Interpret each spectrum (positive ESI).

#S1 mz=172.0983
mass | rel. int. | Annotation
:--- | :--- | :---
170.0945 | 87 | 
170.0633 | 95 | 
158.1004 | 83 | 
157.0898 | 48 | 
156.0650 | 71 | C7H10NO3+ (loss of CH4)
155.0667 | 88 | 
154.0650 | 64 | 
153.0600 | 90 | 
146.0809 | 75 | C6H12NO3+ (loss of C2H2)
144.0793 | 74 | 
143.0670 | 64 | 
130.0848 | 86 | C6H12NO2+ (loss of C2H2O)
128.0491 | 67 | 
127.0510 | 56 | 
120.0411 | 75 | 
119.0565 | 58 | 
115.0543 | 83 | 
113.0820 | 93 | 
112.0762 | 205 | C6H10NO+ (loss of C2H4O2)
103.0543 | 74 | 
100.0754 | 167 | C5H10NO+ (loss of C3H4O2)
96.8642 | 117 | 
96.0443 | 65 | C5H6NO+ (loss of C3H8O2)
91.0536 | 92 | C7H7+ (loss of CH7NO3)
88.0776 | 99 | C4H10NO+ (loss of C4H4O2)
88.0440 | 42 | 
87.0450 | 999 | C4H7O2+ (loss of C4H7NO)
87.0211 | 86 | 
86.0612 | 100 | C4H8NO+ (loss of C4H6O2)
68.9778 | 73 | 
49.0652 | 66 | 
Annotation?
Ion formula C8H14NO3+; adduct and structure open. This scan alone may not settle the call. Retention 110 s.

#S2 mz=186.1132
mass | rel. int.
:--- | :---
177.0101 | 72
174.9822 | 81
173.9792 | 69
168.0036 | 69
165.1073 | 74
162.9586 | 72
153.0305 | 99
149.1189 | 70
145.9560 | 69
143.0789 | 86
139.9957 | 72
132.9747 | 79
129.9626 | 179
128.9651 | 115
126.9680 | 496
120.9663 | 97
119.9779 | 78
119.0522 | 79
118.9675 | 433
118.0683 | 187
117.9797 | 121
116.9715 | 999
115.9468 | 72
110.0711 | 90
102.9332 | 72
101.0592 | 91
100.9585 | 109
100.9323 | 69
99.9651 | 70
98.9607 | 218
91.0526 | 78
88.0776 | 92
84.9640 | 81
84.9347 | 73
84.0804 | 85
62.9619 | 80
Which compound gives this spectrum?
Tentative composition C9H16NO3+. This scan alone may not settle the call. Some main peaks are unassigned, so the spectrum may be mixed. Retention 110 s.

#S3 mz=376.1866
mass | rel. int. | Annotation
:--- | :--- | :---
280.1337 | 58 | C18H18NO2+ (loss of CH8N2O3)
279.1340 | 193 | C14H19N2O4+ (loss of C5H7NO)
261.1225 | 89 | C14H17N2O3+
234.1317 | 150 | 
233.1283 | 999 | C13H17N2O2+
137.0792 | 79 | 
136.0759 | 988 | C8H10NO+
119.0500 | 67 | C8H7O+
116.0708 | 378 | C5H10NO2+
114.0555 | 44 | C5H8NO2+
86.0991 | 68 | 
Identity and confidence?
Tentatively Pro-Tyr-Pro, O=C(NC(Cc1ccc(O)cc1)C(=O)N1CCCC1C(=O)O)C1CCCN1 or a related isomer (C19H25N3O5, [M+H]+). Retention 112 s.
Candidates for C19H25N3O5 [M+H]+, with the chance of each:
0.62 Pro-Tyr-Pro, O=C(NC(Cc1ccc(O)cc1)C(=O)N1CCCC1C(=O)O)C1CCCN1
0.08 Tyr-Pro-Pro, NC(Cc1ccc(O)cc1)C(=O)N1CCCC1C(=O)N1CCCC1C(=O)O
0.30 other

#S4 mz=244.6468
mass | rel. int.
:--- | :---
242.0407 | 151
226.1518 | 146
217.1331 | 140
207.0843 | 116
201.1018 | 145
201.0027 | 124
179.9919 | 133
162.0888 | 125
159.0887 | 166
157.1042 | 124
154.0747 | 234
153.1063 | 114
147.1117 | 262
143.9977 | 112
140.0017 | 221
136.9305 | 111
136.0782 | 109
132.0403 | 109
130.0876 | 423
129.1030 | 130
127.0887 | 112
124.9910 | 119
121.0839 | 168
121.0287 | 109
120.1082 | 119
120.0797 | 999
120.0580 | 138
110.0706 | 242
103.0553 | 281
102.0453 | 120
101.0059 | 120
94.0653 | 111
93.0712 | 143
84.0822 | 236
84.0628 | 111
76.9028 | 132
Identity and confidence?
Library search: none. No formula scored well. Retention 114 s.

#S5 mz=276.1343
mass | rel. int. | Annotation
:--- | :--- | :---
259.1059 | 53 | C14H15N2O3+ (loss of NH3)
231.1107 | 132 | C13H15N2O2+ (loss of CH3NO)
186.0915 | 186 | C12H12NO+ (loss of C2H6N2O2)
170.0550 | 41 | C6H8N3O3+
166.0613 | 57 | C7H8N3O2+
149.0211 | 54 | 
121.0851 | 92 | 
120.0808 | 999 | C8H10N+
110.0699 | 78 | C5H8N3+
103.0545 | 99 | C8H7+
84.0800 | 86 | C5H10N+
84.0457 | 107 | C4H6NO+
What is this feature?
Tentatively Cyclo(S-Phe-S-Gln), NC(=O)CCC1NC(=O)C(Cc2ccccc2)NC1=O or a related isomer (C14H17N3O3, [M+H]+). Class: Carboxylic acids and derivatives. Retention 114 s.
Candidates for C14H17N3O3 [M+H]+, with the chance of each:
0.62 Cyclo(S-Phe-S-Gln), NC(=O)CCC1NC(=O)C(Cc2ccccc2)NC1=O
0.38 other

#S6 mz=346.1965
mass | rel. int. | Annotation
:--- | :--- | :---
335.1418 | 109 | 
277.0238 | 190 | 
261.0560 | 95 | 
233.1125 | 160 | C9H17N2O5+
231.1221 | 70 | 
230.1179 | 80 | 
229.1175 | 618 | C10H17N2O4+
222.1136 | 72 | C12H16NO3+
203.1019 | 105 | C8H15N2O4+
202.1275 | 124 | 
201.1237 | 368 | C9H17N2O3+
195.1167 | 92 | 
189.0915 | 103 | C12H13O2+
187.1081 | 152 | C8H15N2O3+
184.1149 | 90 | 
183.1127 | 999 | C9H15N2O2+
169.1288 | 77 | 
155.1190 | 104 | C8H15N2O+
155.0813 | 124 | C7H11N2O2+
153.0662 | 91 | C7H9N2O2+
149.0026 | 90 | 
147.1136 | 109 | C6H15N2O2+
139.1235 | 75 | C8H15N2+
138.0889 | 158 | C3H12N3O3+
136.1130 | 69 | C9H14N+
136.0551 | 74 | 
130.0490 | 77 | C5H8NO3+
129.1052 | 85 | 
122.0703 | 146 | C6H8N3+
120.0793 | 74 | C8H10N+
118.0864 | 257 | C5H12NO2+
110.0729 | 150 | 
102.0556 | 493 | C4H8NO2+
94.0634 | 75 | C6H8N+
86.0974 | 148 | C5H12N+
84.0444 | 90 | C4H6NO+
Identity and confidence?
Tentative composition C15H28N3O6+. Retention 115 s.
Candidates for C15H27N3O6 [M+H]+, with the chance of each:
0.19 Glu-Val-Val, CC(C)C(NC(=O)C(NC(=O)C(N)CCC(=O)O)C(C)C)C(=O)O
0.11 Leu-Asp-Val, CC(C)CC(N)C(=O)NC(CC(=O)O)C(=O)NC(C(=O)O)C(C)C
0.04 Asp-Ile-Val, CCC(C)C(NC(=O)C(N)CC(=O)O)C(=O)NC(C(=O)O)C(C)C
0.66 other

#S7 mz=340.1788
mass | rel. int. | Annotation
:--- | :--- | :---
325.1541 | 152 | 
324.1513 | 177 | 
323.1437 | 440 | 
306.1449 | 156 | 
305.1375 | 214 | C18H17N4O+ (loss of H2O + NH3)
289.1153 | 137 | 
288.1088 | 520 | 
287.1276 | 180 | C18H15N4+ (loss of 2 H2O + NH3)
266.1255 | 447 | 
260.1121 | 132 | C12H14N5O2+ (loss of C6H8)
249.0986 | 540 | 
227.1053 | 218 | C15H15O2+
227.0688 | 129 | 
222.1018 | 132 | C14H12N3+
221.1054 | 337 | 
199.1005 | 129 | 
195.1445 | 168 | 
195.1112 | 351 | 
186.0905 | 150 | C12H12NO+
181.0631 | 144 | 
176.0808 | 205 | C9H10N3O+
171.0753 | 143 | 
167.1552 | 329 | 
167.0792 | 140 | 
166.0638 | 166 | C12H8N+
156.0898 | 150 | 
155.0930 | 401 | C6H11N4O+
147.0777 | 301 | 
130.0505 | 197 | 
120.0799 | 235 | C8H10N+
115.0860 | 161 | C5H11N2O+
111.0720 | 178 | 
110.0707 | 999 | C5H8N3+
102.0563 | 143 | C4H8NO2+
98.0972 | 152 | C6H12N+
84.0483 | 164 | 
Annotation?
Tentatively Alogliptin, Cn1c(=O)cc(N2CCCC(N)C2)n(Cc2ccccc2C#N)c1=O (C18H21N5O2, [M+H]+). Retention 116 s.
Candidates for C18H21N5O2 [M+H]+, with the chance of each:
0.58 Alogliptin, Cn1c(=O)cc(N2CCCC(N)C2)n(Cc2ccccc2C#N)c1=O
0.42 other

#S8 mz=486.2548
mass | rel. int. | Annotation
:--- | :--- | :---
486.2567 | 98 | C21H36N5O8+ (precursor)
342.1978 | 139 | C11H28N5O7+
284.1037 | 89 | 
261.1431 | 88 | C11H21N2O5+
258.1091 | 173 | C10H16N3O5+
244.1637 | 277 | C11H22N3O3+
244.1337 | 117 | C15H18NO2+
241.0814 | 96 | C10H13N2O5+
240.0999 | 84 | 
230.1566 | 181 | 
229.1546 | 999 | C11H21N2O3+
229.1167 | 158 | 
227.1052 | 154 | 
226.1182 | 257 | C10H16N3O3+
217.1283 | 116 | C8H17N4O3+
215.1400 | 80 | C10H19N2O3+
213.0855 | 124 | 
211.1072 | 422 | C10H15N2O3+
203.1000 | 87 | 
199.1055 | 83 | C4H15N4O5+
198.1243 | 94 | C9H16N3O2+
197.1283 | 102 | C10H17N2O2+
195.0773 | 88 | C9H11N2O3+
183.1479 | 129 | 
178.0493 | 109 | C9H8NO3+
167.0814 | 81 | C8H11N2O2+
148.0608 | 98 | 
147.1136 | 89 | C6H15N2O2+
147.0768 | 113 | C5H11N2O3+
130.0455 | 95 | 
129.1021 | 230 | C6H13N2O+
129.0656 | 379 | C5H9N2O2+
102.0559 | 192 | C4H8NO2+
86.0963 | 129 | C5H12N+
84.0801 | 81 | C5H10N+
84.0441 | 196 | C4H6NO+
What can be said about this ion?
Likely formula C21H35N5O8 ([M+H]+, ion C21H36N5O8+). This scan alone may not settle the call. Retention 117 s.

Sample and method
Source given for the study: environmental samples
MS platform: maXis
Preparation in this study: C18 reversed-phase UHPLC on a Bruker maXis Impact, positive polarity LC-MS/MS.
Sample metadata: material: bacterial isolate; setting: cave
Study: Cave Bacteria Metabolic Profiling
Repository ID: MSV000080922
